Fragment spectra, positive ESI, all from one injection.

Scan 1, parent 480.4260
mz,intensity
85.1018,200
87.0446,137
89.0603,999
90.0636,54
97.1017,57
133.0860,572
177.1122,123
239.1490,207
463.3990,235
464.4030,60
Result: [M+NH4]+ of C26H54O6; a weak lead is 2-[2-[2-[2-(2-hexadecoxyethoxy)ethoxy]ethoxy]ethoxy]ethanol, CCCCCCCCCCCCCCCCOCCOCCOCCOCCOCCO or something close to it. RT = 6.6 min.
Possible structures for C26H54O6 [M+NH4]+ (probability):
2-[2-[2-[2-(2-hexadecoxyethoxy)ethoxy]ethoxy]ethoxy]ethanol, CCCCCCCCCCCCCCCCOCCOCCOCCOCCOCCO 57%
other 43%

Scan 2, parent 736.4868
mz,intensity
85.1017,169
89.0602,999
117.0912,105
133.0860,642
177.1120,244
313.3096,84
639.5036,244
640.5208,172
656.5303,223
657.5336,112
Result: [M+NH4]+ of C34H70O13S; a weak lead is CCCCCCCCCCCCCCCCOCCOCCOCCOCCOCCOCCOCCOCCOCCOS(=O)(=O)O or something close to it. RT = 6.6 min.
Possible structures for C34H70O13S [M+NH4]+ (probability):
CCCCCCCCCCCCCCCCOCCOCCOCCOCCOCCOCCOCCOCCOCCOS(=O)(=O)O 56%
other 44%

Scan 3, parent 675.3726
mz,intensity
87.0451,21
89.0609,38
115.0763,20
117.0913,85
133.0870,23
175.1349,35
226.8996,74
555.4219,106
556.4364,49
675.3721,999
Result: Small ions: 117.0913 C6H13O2+. RT = 6.8 min

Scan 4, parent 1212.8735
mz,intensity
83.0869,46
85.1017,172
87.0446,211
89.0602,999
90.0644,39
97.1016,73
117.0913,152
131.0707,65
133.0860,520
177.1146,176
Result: C60H126NO22+; most likely C60H122O22 as [M+NH4]+. No structure assigned. RT = 6.3 min.
Possible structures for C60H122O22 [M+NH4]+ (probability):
CCCCCCCCCCCCCCCCCCOCCOCCOCCOCCOCCOCCOCCOCCOCCOCCOCCOCCOCCOCCOCCOCCOCCOCCOCCOCCOCCO 42%
other 58%

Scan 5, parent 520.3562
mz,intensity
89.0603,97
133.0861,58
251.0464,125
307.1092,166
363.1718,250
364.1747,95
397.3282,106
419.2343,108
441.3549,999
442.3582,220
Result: Main product ions: 363.1718 C20H28O4P+, 307.1092 C16H20O4P+, 251.0464 C12H12O4P+. Best ion formula, uncertain: C30H51NO4P+. RT = 6.5 min

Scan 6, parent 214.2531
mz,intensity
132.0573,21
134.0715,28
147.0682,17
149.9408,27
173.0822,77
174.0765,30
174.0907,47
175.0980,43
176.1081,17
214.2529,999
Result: Best ion formula, uncertain: C14H32N+. RT = 7.7 min

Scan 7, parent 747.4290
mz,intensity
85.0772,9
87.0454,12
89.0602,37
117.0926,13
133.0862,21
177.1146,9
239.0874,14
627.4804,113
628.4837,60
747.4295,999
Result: Small ions: 133.0862 C6H13O3+, 89.0602 C4H9O2+. Often a marker: 133.0862 (polyethylene glycol unit), 89.0602 (polyethylene glycol unit); isomers are possible. RT = 7.1 min

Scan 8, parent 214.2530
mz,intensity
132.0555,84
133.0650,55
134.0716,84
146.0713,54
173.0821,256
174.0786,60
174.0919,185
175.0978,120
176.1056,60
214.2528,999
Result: Best ion formula, uncertain: C14H32N+. RT = 7.3 min

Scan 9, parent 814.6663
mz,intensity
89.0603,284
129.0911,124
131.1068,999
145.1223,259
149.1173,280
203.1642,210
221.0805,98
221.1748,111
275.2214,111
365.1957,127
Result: Small ions: 149.1173 C7H17O3+, 145.1223 C8H17O2+, 131.1068 C7H15O2+, 129.0911 C7H13O2+, 89.0603 C4H9O2+. Often a marker: 89.0603 (polyethylene glycol unit); isomers are possible. RT = 6.4 min

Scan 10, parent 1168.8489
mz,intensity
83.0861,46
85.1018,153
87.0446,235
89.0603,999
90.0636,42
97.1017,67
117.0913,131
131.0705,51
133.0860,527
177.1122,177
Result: Main product ions: 133.0860 C6H13O3+, 89.0603 C4H9O2+. [M+NH4]+ of C58H118O21; a weak lead is CCCCCCCCCCCCCCCCCCOCCOCCOCCOCCOCCOCCOCCOCCOCCOCCOCCOCCOCCOCCOCCOCCOCCOCCOCCOCCO or something close to it. RT = 6.2 min.
Possible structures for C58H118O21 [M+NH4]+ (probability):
CCCCCCCCCCCCCCCCCCOCCOCCOCCOCCOCCOCCOCCOCCOCCOCCOCCOCCOCCOCCOCCOCCOCCOCCOCCOCCO 53%
other 47%

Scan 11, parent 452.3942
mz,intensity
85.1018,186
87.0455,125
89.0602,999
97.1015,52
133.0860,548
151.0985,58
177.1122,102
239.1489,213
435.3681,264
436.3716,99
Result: Assigned ions: 435.3681 C24H51O6+, 239.1489 C10H23O6+. [M+NH4]+ of C24H50O6; a weak lead is CCCCCCCCCCCCCCOCCOCCOCCOCCOCCO or something close to it. Likely class: Organooxygen compounds. RT = 6.2 min.
Possible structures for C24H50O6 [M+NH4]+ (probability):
CCCCCCCCCCCCCCOCCOCCOCCOCCOCCO 54%
other 46%

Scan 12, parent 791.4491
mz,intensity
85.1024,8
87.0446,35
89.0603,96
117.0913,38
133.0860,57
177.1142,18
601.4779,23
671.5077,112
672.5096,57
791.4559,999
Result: Small ions: 133.0860 C6H13O3+, 117.0913 C6H13O2+, 89.0603 C4H9O2+, 87.0446 C4H7O2+. Often a marker: 133.0860 (polyethylene glycol unit), 89.0603 (polyethylene glycol unit); isomers are possible. RT = 7.1 min

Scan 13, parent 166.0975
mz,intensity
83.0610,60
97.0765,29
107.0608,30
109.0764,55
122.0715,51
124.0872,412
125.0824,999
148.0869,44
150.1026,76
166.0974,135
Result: Best ion formula, uncertain: C8H12N3O+. This spectrum alone may not be enough to confirm it. RT = 7.1 min

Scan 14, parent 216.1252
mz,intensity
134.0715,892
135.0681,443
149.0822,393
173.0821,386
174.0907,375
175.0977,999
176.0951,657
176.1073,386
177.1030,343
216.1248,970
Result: Small ions: 149.0822 C7H9N4+, 134.0715 C7H8N3+. RT = 6.9 min

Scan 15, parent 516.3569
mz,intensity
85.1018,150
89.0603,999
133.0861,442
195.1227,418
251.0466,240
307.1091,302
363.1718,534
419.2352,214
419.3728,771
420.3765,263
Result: Main product ions: 419.3728 C24H51O5+, 133.0861 C6H13O3+, 89.0603 C4H9O2+. [M+NH4]+ of C24H50O8S; a weak lead is CCCCCCCCCCCCCCCCOCCOCCOCCOCCOS(=O)(=O)O or something close to it. RT = 6.5 min.
Possible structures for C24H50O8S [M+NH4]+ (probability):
CCCCCCCCCCCCCCCCOCCOCCOCCOCCOS(=O)(=O)O 61%
other 39%

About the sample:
Species named by the depositors: Homo sapiens
Mass spectrometer: Q Exactive
Preparation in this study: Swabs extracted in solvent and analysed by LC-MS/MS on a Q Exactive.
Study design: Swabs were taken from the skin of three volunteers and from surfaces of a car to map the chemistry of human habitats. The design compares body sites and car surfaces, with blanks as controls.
This injection: area: gas; material: car surface swab
Study: MS Group 3 through 3
MassIVE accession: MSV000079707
